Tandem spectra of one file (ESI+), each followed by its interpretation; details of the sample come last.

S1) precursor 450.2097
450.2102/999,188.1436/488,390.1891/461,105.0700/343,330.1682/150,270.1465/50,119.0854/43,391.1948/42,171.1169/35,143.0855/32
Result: Mass differences fit C2H4O2 to 390.1891, C6H12O6 to 270.1465. Low-mass fragments fit 171.1169 C13H15+, 143.0855 C11H11+, 119.0854 C9H11+, 105.0700 C8H9+. Candidate ion formulas, none certain: C21H33NNaO8+, score 0.17. RT 5.1 min.

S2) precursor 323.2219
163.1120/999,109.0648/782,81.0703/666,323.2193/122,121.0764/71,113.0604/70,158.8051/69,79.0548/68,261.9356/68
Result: Composition C19H31O4+; not identified further. This scan alone may not settle the call. (p = 0.90). RT 5.3 min.
Annotated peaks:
  m/z 79.0548 C6H7+
  m/z 81.0703 C6H9+
  m/z 109.0648 C7H9O+
  m/z 113.0604 C6H9O2+
  m/z 163.1120 C11H15O+
  m/z 323.2193 C19H31O4+ (precursor)

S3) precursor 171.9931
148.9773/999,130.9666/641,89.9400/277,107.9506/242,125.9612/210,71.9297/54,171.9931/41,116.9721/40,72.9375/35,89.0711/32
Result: Likely inorganic or metal-containing ion. (p = 0.80). RT 5.2 min.

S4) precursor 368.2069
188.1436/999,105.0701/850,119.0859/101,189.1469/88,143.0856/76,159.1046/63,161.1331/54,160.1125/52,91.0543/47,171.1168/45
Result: Best ion formula, uncertain: C19H30NO6+. (p = 0.82). RT 5.1 min.
Annotated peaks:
  m/z 91.0543 C7H7+
  m/z 105.0701 C8H9+
  m/z 119.0859 C9H11+
  m/z 143.0856 C11H11+
  m/z 160.1125 C11H14N+
  m/z 161.1331 C12H17+
  m/z 171.1168 C13H15+
  m/z 188.1436 C13H18N+

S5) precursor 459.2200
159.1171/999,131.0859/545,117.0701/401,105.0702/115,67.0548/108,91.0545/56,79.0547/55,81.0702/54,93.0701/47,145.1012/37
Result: Best ion formula, uncertain: C22H35O10+. (p = 0.62). RT 5.1 min.
Annotated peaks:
  m/z 67.0548 C5H7+
  m/z 79.0547 C6H7+
  m/z 81.0702 C6H9+
  m/z 91.0545 C7H7+
  m/z 93.0701 C7H9+
  m/z 105.0702 C8H9+
  m/z 117.0701 C9H9+
  m/z 131.0859 C10H11+
  m/z 159.1171 C12H15+

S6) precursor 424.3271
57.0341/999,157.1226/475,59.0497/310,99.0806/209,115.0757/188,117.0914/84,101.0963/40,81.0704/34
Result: Tentatively C=CCOCC(C)OCC(C)OCC(C)OCC(C)OCC(C)OCC(C)O (C21H42O7, [M+NH4]+). Likely class: Organooxygen compounds. (p = 0.62). RT 5.3 min.
Annotated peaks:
  m/z 57.0341 C3H5O+
  m/z 59.0497 C3H7O+
  m/z 99.0806 C6H11O+
  m/z 101.0963 C6H13O+
  m/z 115.0757 C6H11O2+
  m/z 117.0914 C6H13O2+
  m/z 157.1226 C9H17O2+
Ranked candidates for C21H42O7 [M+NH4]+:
  C=CCOCC(C)OCC(C)OCC(C)OCC(C)OCC(C)OCC(C)O, p=0.62
  C=CCOC(C)COC(C)COC(C)COC(C)COC(C)COC(C)CO (in silico), p=0.03
  something else, p=0.35

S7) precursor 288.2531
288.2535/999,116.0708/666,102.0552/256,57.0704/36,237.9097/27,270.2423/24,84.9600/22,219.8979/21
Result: Likely 2-(dodecylamino)-3-hydroxybutanoic acid, CCCCCCCCCCCCNC(C(=O)O)C(C)O or a close isomer (C16H33NO3, [M+H]+). (p = 0.78). RT 5.1 min.
Annotated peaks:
  m/z 57.0704 C4H9+
  m/z 102.0552 C4H8NO2+
  m/z 116.0708 C5H10NO2+
  m/z 288.2535 C16H34NO3+ (precursor)
Ranked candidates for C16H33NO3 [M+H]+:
  2-(dodecylamino)-3-hydroxybutanoic acid, CCCCCCCCCCCCNC(C(=O)O)C(C)O, p=0.35
  3-[2-hydroxydodecyl(methyl)amino]propanoic acid, CCCCCCCCCCC(O)CN(C)CCC(=O)O, p=0.06
  something else, p=0.59

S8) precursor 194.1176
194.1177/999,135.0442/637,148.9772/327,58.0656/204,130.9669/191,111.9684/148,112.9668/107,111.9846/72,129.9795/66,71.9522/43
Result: Tentatively (4-carboxyphenyl)methyl-trimethylazanium, C[N+](C)(C)Cc1ccc(C(=O)O)cc1 (C11H16NO2, [M]+). RT 5.2 min.

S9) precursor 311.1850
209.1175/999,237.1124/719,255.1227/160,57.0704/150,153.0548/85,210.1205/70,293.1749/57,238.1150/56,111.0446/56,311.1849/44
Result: Likely formula C17H26O5 ([M+H]+, ion C17H27O5+). (p = 0.83). RT 5.2 min.
Annotated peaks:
  m/z 57.0704 C4H9+
  m/z 111.0446 C6H7O2+
  m/z 153.0548 C8H9O3+
  m/z 209.1175 C12H17O3+
  m/z 237.1124 C13H17O4+ (loss of C4H10O)
  m/z 255.1227 C13H19O5+ (loss of C4H8)
  m/z 293.1749 C17H25O4+ (loss of H2O)
  m/z 311.1849 C17H27O5+ (precursor)

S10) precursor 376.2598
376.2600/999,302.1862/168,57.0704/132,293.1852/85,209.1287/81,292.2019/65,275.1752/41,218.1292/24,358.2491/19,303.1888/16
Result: [M+H]+ of C21H33N3O3, probably CC(C)(C)C(=O)Nc1cc(NC(=O)C(C)(C)C)cc(NC(=O)C(C)(C)C)c1. Likely class: Benzene and substituted derivatives. (p = 0.75). RT 5.3 min.
Annotated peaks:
  m/z 57.0704 C4H9+ (piece *C(C)(C)C)
  m/z 209.1287 C11H17N2O2+
  m/z 218.1292 C12H16N3O+
  m/z 275.1752 C16H23N2O2+ (piece *c1cc(NC(=O)C(C)(C)C)cc(NC(=O)C(C)(C)C)c1)
  m/z 292.2019 C16H26N3O2+ (piece *Nc1cc(NC(=O)C(C)(C)C)cc(NC(=O)C(C)(C)C)c1)
  m/z 293.1852 C16H25N2O3+ (loss of C5H9N)
  m/z 302.1862 C17H24N3O2+ (loss of C4H10O)
  m/z 358.2491 C21H32N3O2+ (loss of H2O)
  m/z 376.2600 C21H34N3O3+ (precursor)
Ranked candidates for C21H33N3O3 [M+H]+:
  CC(C)(C)C(=O)Nc1cc(NC(=O)C(C)(C)C)cc(NC(=O)C(C)(C)C)c1, p=0.75
  something else, p=0.25

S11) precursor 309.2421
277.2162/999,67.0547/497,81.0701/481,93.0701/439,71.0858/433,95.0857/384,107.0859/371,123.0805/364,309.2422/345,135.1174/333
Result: A weak lead: FA 18:3;O methyl ester, C19H32O3, [M+H]+. (p = 0.63). RT 5.1 min.
Annotated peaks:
  m/z 67.0547 C5H7+
  m/z 71.0858 C5H11+
  m/z 81.0701 C6H9+
  m/z 93.0701 C7H9+
  m/z 95.0857 C7H11+
  m/z 107.0859 C8H11+
  m/z 123.0805 C8H11O+
  m/z 135.1174 C10H15+
  m/z 277.2162 C18H29O2+ (loss of CH4O)
  m/z 309.2422 C19H33O3+ (precursor)

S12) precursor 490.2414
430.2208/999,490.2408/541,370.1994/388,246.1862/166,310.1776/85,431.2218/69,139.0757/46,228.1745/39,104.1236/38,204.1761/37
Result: Likely formula C24H37NO8 ([M+Na]+, ion C24H37NNaO8+). (p = 0.74). RT 5.3 min.
Annotated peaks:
  m/z 139.0757 C8H11O2+
  m/z 246.1862 C16H24NO+
  m/z 310.1776 C18H25NNaO2+
  m/z 370.1994 C20H29NNaO4+
  m/z 430.2208 C22H33NNaO6+ (loss of C2H4O2)
  m/z 490.2408 C24H37NNaO8+ (precursor)

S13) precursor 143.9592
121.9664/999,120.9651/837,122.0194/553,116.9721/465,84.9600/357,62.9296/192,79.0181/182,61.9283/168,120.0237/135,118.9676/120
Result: Likely inorganic or metal-containing ion. (p = 0.80). RT 5.3 min.

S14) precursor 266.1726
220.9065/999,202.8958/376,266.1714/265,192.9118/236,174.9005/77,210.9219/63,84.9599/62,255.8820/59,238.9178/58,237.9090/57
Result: Likely inorganic or metal-containing ion. (p = 0.80). RT 5.2 min.

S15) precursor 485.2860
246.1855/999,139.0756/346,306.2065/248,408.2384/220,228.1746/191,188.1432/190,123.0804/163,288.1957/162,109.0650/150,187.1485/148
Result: Likely formula C24H37NO8 ([M+NH4]+, ion C24H41N2O8+). (p = 0.78). RT 5.3 min.
Annotated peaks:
  m/z 109.0650 C7H9O+
  m/z 123.0804 C8H11O+
  m/z 139.0756 C8H11O2+
  m/z 187.1485 C14H19+
  m/z 188.1432 C13H18N+
  m/z 228.1746 C16H22N+
  m/z 246.1855 C16H24NO+
  m/z 288.1957 C18H26NO2+
  m/z 306.2065 C18H28NO3+
  m/z 408.2384 C22H34NO6+ (loss of C2H7NO2)

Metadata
Source: Mus musculus
Acquired on: Q Exactive
Study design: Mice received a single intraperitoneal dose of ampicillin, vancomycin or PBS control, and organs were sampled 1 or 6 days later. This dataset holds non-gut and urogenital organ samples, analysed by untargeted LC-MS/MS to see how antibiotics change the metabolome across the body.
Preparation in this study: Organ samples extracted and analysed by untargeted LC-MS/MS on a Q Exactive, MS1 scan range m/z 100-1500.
Sex: female
Material: heart
Dataset: ABX 3D Mouse Plates 22-28
Repository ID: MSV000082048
